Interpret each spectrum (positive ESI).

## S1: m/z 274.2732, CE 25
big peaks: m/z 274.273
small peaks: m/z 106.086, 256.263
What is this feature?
Ion formula C16H36NO2+; adduct and structure open. A better scan would help confirm this. Retention time: 1.8 min.
Possible structures (probability): 30% Palmitic acid, CCCCCCCCCCCCCCCC(=O)O as [M+NH4]+; 6% Lauryldiethanolamine, CCCCCCCCCCCCN(CCO)CCO as [M+H]+; 64% not listed
Peaks: 274.273: C16H36NO2+ (precursor); 256.263: C16H34NO+ (H2O lost); 106.086: C4H12NO2+ (C12H24 lost)

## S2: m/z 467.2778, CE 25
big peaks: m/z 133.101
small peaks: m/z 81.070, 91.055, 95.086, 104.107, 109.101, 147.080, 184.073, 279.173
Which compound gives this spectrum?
Ion formula probably C29H39O5+. Retention time: 1.8 min.
Possible structures for C29H40O6 [M+H-H2O]+ (probability): 23% CCCc1ccc(C2OC(C(O)CO)C3OC(c4ccc(CCC)cc4)OC(CCC)C3O2)cc1; 77% not listed
Peaks: 147.080: C10H11O+; 133.101: C10H13+; 91.055: C7H7+

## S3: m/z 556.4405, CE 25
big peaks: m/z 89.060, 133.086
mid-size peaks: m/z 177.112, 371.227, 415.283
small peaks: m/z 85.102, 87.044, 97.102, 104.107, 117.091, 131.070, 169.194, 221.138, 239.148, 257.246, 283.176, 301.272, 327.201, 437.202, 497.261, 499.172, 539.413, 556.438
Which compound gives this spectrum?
Likely Octaethylene glycol monododecyl ether, CCCCCCCCCCCCOCCOCCOCCOCCOCCOCCOCCOCCO or a close isomer (C28H58O9, [M+NH4]+). Class: Organooxygen compounds. Retention time: 1.8 min.
Possible structures for C28H58O9 [M+NH4]+ (probability): 72% Octaethylene glycol monododecyl ether, CCCCCCCCCCCCOCCOCCOCCOCCOCCOCCOCCOCCO; 28% not listed
Peaks: 556.438: C28H62NO9+ (precursor); 371.227: C16H35O9+ (C12H27N lost); 327.201: C14H31O8+; 283.176: C12H27O7+; 221.138: C10H21O5+; 177.112: C8H17O4+; 133.086: C6H13O3+; 89.060: C4H9O2+; 85.102: C6H13+

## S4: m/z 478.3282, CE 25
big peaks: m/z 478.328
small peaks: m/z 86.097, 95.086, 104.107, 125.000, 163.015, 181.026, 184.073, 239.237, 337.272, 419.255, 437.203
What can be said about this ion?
Ion formula C24H49NO6P+; adduct and structure open. Class: Glycerophospholipids. Retention time: 1.9 min.
Peaks: 478.328: C24H49NO6P+ (precursor); 184.073: C5H15NO4P+; 181.026: C5H10O5P+; 163.015: C5H8O4P+; 125.000: C2H6O4P+; 104.107: C5H14NO+; 86.097: C5H12N+

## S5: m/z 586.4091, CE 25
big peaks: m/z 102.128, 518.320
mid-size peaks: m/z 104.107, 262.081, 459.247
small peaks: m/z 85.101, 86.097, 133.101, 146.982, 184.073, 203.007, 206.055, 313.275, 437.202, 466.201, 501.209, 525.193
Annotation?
Fragments with one fitting formula: 133.101 C10H13+, 104.107 C5H14NO+, 102.128 C6H16N+, 86.097 C5H12N+, 85.101 C6H13+. Often a marker: 104.107 (choline); isomers are possible. Retention time: 1.9 min.

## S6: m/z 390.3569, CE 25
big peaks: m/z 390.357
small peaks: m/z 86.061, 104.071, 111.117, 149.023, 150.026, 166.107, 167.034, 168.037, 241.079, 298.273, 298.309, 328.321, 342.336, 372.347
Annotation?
Ion formula probably C22H48NO4+. This ion alone may not settle the call. Retention time: 1.9 min.

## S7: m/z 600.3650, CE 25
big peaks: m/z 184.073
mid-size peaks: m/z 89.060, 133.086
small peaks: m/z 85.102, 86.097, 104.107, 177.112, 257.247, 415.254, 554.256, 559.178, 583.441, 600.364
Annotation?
Ion formula probably C31H55NO8P+. The spectrum may be mixed. Retention time: 1.9 min.
Peaks: 600.364: C31H55NO8P+ (precursor); 184.073: C5H15NO4P+

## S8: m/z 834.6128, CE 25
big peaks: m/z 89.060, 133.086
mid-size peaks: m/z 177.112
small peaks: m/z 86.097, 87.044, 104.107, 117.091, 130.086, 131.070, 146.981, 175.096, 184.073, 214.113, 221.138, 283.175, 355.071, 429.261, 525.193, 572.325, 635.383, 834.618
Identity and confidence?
[M+NH4]+ of C41H84O15; a weak lead is CCCCCCCCCCCCCOCCOCCOCCOCCOCCOCCOCCOCCOCCOCCOCCOCCOCCOCCO or something close to it. A better scan would help confirm this. Retention time: 1.9 min.
Possible structures for C41H84O15 [M+NH4]+ (probability): 62% CCCCCCCCCCCCCOCCOCCOCCOCCOCCOCCOCCOCCOCCOCCOCCOCCOCCOCCO; 38% not listed
Peaks: 834.618: C41H88NO15+ (precursor); 635.383: C28H59O15+ (C13H29N lost); 221.138: C10H21O5+; 177.112: C8H17O4+; 175.096: C8H15O4+; 133.086: C6H13O3+; 131.070: C6H11O3+; 89.060: C4H9O2+; 87.044: C4H7O2+

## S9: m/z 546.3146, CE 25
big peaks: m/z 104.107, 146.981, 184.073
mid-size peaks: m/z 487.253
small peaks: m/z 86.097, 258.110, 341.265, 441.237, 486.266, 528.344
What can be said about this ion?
Fragments with one fitting formula: 104.107 C5H14NO+, 86.097 C5H12N+. Often a marker: 104.107 (choline); isomers are possible. The spectrum may be mixed. Retention time: 1.9 min.

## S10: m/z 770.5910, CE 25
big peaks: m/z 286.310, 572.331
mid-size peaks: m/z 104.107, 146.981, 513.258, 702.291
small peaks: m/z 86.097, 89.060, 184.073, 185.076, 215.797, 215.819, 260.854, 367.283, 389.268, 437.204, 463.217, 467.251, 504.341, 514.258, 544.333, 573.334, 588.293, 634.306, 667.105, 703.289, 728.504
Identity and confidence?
Ion formula probably C47H80NO7+. Some main peaks are unassigned, so the spectrum may be mixed. Retention time: 1.9 min.

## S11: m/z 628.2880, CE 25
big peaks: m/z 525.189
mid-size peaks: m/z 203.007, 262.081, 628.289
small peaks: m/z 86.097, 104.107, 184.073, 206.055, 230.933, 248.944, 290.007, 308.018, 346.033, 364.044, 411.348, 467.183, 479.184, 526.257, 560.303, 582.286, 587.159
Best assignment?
Tentative formulas, best first: C25H52NNaO11PS+, score 0.15. Fragments with one fitting formula: 86.097 C5H12N+. Retention time: 2.0 min.

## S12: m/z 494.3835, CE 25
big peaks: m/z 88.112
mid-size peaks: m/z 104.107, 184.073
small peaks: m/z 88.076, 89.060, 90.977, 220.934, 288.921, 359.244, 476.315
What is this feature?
Fragments with one fitting formula: 104.107 C5H14NO+, 88.112 C5H14N+. Often a marker: 104.107 (choline); isomers are possible. Retention time: 2.0 min.

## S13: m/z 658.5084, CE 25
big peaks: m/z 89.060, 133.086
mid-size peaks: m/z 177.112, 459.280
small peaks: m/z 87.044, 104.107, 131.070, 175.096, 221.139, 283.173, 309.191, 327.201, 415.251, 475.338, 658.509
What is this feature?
Likely formula C33H68O11 ([M+NH4]+, ion C33H72NO11+). Class: Organooxygen compounds. Retention time: 2.0 min.
Possible structures for C33H68O11 [M+NH4]+ (probability): 23% C13-Alcohol-10-ethoxylate, CCCCCCCCCCCCCOCCOCCOCCOCCOCCOCCOCCOCCOCCOCCO; 20% CCCCCCCCCCCC(C)OCCOCCOCCOCCOCCOCCOCCOCCOCCOCCO; 5% CC(C)CCCCCCCCCCOCCOCCOCCOCCOCCOCCOCCOCCOCCOCCO; 52% not listed
Peaks: 658.509: C33H72NO11+ (precursor); 459.280: C20H43O11+ (C13H29N lost); 221.139: C10H21O5+; 177.112: C8H17O4+; 133.086: C6H13O3+; 131.070: C6H11O3+; 89.060: C4H9O2+; 87.044: C4H7O2+

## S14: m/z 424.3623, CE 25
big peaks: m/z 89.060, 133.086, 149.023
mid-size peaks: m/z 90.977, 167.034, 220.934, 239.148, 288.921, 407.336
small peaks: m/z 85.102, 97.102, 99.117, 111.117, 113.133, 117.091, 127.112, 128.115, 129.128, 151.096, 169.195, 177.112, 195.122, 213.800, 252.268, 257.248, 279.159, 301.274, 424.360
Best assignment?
Ion formula C22H50NO6+; adduct and structure open. Retention time: 2.0 min.

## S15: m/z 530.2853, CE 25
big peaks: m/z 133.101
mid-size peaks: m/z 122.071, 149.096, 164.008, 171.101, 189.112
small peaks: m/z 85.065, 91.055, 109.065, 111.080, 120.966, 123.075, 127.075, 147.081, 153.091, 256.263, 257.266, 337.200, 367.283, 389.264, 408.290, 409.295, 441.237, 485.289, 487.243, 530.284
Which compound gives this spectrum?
Likely the lipid PE 19:1 (C24H46NO8P, [M+Na]+). This ion alone may not settle the call. The spectrum may be mixed. Retention time: 2.1 min.
Peaks: 530.284: C24H46NNaO8P+ (precursor); 487.243: C22H41NaO8P+ (C2H5N lost); 441.237: C21H39NaO6P+ (C3H7NO2 lost); 367.283: C20H40NaO4+ (C4H6NO4P lost); 337.200: C19H29O5+ (C5H17NNaO3P lost); 189.112: C9H17O4+; 171.101: C9H15O3+; 164.008: C2H8NNaO4P+; 153.091: C9H13O2+; 149.096: C10H13O+; 133.101: C10H13+; 111.080: C7H11O+; 85.065: C5H9O+

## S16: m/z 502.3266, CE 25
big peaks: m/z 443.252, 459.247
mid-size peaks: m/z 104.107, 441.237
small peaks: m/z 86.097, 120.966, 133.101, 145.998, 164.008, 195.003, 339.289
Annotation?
Ion formula C24H50NNaO6P+; adduct and structure open. Class: Glycerophospholipids. The spectrum may be mixed. Retention time: 2.1 min.
Peaks: 443.252: C21H41NaO6P+ (C3H9N lost); 339.289: C21H39O3+ (C3H11NNaO3P lost); 133.101: C10H13+; 104.107: C5H14NO+; 86.097: C5H12N+

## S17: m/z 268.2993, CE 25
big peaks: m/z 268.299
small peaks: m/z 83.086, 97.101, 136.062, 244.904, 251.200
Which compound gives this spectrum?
Ion formula probably C18H38N+. May be an in-source fragment. Retention time: 2.1 min.

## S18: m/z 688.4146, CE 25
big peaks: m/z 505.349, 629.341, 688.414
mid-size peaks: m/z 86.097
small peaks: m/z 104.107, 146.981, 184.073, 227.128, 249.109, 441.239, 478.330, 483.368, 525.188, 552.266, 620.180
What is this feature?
Likely the lipid PC 25:1;O2 (C33H64NO10P, [M+Na]+). Retention time: 2.1 min.
Peaks: 688.414: C33H64NNaO10P+ (precursor); 629.341: C30H55NaO10P+ (C3H9N lost); 505.349: C28H50NaO6+ (C5H14NO4P lost); 483.368: C28H51O6+; 227.128: C12H19O4+; 146.981: C2H5NaO4P+; 86.097: C5H12N+

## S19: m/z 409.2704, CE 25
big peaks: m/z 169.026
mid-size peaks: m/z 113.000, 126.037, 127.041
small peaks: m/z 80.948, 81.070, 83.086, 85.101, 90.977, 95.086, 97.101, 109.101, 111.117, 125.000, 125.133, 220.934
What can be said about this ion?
Fragments with one fitting formula: 111.117 C8H15+, 97.101 C7H13+, 83.086 C6H11+. Retention time: 2.1 min.

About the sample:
Organism: Homo sapiens
Instrument: ABI Sciex 6600 TripleTOF
Sample: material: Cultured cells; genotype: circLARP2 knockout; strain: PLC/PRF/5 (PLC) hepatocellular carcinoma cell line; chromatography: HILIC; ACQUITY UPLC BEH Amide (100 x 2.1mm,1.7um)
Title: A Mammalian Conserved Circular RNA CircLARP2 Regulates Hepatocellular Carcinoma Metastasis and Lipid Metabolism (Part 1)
